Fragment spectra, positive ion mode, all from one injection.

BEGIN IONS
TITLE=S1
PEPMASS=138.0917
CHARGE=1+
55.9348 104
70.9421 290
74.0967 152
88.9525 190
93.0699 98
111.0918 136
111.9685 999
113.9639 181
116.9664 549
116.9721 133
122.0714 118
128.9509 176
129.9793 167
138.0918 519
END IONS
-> Ion formula probably C8H12NO+. This spectrum alone may not be enough to confirm it. Some main peaks are unassigned, so the spectrum may be mixed. RT 1.3 min.

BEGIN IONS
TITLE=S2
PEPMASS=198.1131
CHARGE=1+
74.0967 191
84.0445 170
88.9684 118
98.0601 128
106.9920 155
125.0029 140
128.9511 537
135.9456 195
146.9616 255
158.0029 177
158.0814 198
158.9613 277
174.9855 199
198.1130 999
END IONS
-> Ion formula probably C10H16NO3+. Some main peaks are unassigned, so the spectrum may be mixed. RT 1.1 min.

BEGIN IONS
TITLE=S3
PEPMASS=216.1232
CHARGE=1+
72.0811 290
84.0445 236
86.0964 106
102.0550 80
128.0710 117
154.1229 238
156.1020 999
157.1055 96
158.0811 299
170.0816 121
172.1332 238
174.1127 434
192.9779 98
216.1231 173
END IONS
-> C10H18NO4+; most likely C10H17NO4 as [M+H]+. No structure assigned. Confidence 0.84. RT 1.3 min.
Annotated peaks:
72.0811 = C4H10N+
84.0445 = C4H6NO+
86.0964 = C5H12N+
102.0550 = C4H8NO2+
128.0710 = C6H10NO2+ loss of C4H8O2
154.1229 = C9H16NO+ loss of CH2O3
156.1020 = C8H14NO2+ loss of C2H4O2
158.0811 = C7H12NO3+ loss of C3H6O
170.0816 = C8H12NO3+ loss of C2H6O
172.1332 = C9H18NO2+ loss of CO2
174.1127 = C8H16NO3+ loss of C2H2O
216.1231 = C10H18NO4+ (precursor)

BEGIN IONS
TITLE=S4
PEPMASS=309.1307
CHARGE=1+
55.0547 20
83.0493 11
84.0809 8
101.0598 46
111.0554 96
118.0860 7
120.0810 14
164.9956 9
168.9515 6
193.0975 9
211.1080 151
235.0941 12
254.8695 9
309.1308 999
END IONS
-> Ion formula probably C14H22NaO6+. This ion alone may not settle the call. RT 1.1 min.

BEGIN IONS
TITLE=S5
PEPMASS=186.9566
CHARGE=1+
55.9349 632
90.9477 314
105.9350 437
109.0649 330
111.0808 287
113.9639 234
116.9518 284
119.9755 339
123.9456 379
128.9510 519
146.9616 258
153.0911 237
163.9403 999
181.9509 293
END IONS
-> Likely inorganic or metal-containing ion. Confidence 0.80. RT 1.3 min.

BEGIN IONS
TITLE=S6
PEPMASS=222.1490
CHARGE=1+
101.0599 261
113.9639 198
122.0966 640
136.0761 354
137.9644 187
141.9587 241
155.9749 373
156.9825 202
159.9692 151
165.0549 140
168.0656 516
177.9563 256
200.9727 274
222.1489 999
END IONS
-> Ion formula probably C13H20NO2+. RT 1.2 min.

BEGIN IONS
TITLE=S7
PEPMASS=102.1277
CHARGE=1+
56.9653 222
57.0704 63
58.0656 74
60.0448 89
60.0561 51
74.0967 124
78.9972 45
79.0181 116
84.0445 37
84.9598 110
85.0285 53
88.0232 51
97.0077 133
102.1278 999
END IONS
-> C6H16N+; most likely C6H15N as [M+H]+. No structure assigned. RT 1.2 min.

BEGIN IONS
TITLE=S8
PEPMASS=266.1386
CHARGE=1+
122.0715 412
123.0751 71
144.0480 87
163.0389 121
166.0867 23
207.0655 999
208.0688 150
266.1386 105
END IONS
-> Ion formula C14H20NO4+; adduct and structure open. Likely class: Carboxylic acids and derivatives. A better scan would help confirm this. Confidence 0.98. RT 1.1 min.
Annotated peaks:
163.0389 = C9H7O3+
207.0655 = C11H11O4+ loss of C3H9N
266.1386 = C14H20NO4+ (precursor)

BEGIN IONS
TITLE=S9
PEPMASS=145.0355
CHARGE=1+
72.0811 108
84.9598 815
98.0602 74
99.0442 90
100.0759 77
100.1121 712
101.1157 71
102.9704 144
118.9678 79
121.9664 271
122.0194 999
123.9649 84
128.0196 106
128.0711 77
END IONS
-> Low-mass fragments fit 99.0442 C5H7O2+. RT 1.3 min.

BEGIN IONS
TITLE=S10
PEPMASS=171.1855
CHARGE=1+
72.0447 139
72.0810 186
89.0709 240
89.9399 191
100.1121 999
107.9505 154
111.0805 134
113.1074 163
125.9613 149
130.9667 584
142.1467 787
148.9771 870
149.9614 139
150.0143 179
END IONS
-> C10H23N2+; most likely C10H22N2 as [M+H]+. No structure assigned. Some main peaks are unassigned, so the spectrum may be mixed. RT 1.2 min.

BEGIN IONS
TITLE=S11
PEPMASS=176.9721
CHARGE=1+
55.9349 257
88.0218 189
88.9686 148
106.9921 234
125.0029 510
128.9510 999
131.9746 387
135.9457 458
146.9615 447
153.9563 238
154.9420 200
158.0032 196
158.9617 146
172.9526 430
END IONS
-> Likely inorganic or metal-containing ion. Confidence 0.80. RT 1.3 min.

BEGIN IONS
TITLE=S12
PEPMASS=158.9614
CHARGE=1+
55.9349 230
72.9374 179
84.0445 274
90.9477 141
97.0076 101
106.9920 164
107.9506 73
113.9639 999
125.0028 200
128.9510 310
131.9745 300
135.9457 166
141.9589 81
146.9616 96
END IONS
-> Likely inorganic or metal-containing ion. Confidence 0.80. RT 1.2 min.

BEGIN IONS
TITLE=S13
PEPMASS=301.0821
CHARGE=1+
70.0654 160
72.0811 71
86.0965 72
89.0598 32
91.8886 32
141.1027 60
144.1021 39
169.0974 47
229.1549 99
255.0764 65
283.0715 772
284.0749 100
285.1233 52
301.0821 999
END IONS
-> C15H13N2O5+; most likely C15H12N2O5 as [M+H]+. No structure assigned. Confidence 0.80. RT 1.3 min.
Ranked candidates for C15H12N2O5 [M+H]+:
45% CN(C)c1ccc2nc3c(C(=O)O)cc(=O)c(O)c-3oc2c1
9% CC(=O)c1cc(N=Nc2ccc(O)c(C(=O)O)c2)ccc1O
7% 5-[[4-(carboxymethyl)phenyl]diazenyl]-2-hydroxybenzoic acid, O=C(O)Cc1ccc(N=Nc2ccc(O)c(C(=O)O)c2)cc1
39% other
Annotated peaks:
255.0764 = C14H11N2O3+ loss of CH2O2
283.0715 = C15H11N2O4+ loss of H2O
301.0821 = C15H13N2O5+ (precursor)

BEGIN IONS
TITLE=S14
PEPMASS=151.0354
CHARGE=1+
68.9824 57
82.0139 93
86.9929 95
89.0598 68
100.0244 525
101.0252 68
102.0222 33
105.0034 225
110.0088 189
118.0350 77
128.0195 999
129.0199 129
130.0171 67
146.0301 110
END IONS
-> Reads as magnesium adduct ion (MgC5H7N2O2+). Confidence 0.79. RT 1.2 min.

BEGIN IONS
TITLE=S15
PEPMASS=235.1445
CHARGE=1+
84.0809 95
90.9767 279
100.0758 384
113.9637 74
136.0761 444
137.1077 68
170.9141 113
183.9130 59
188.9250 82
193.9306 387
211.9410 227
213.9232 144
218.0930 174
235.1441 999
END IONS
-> Low-mass fragments fit 137.1077 C8H13N2+, 136.0761 C8H10NO+, 100.0758 C5H10NO+, 84.0809 C5H10N+. RT 1.2 min.
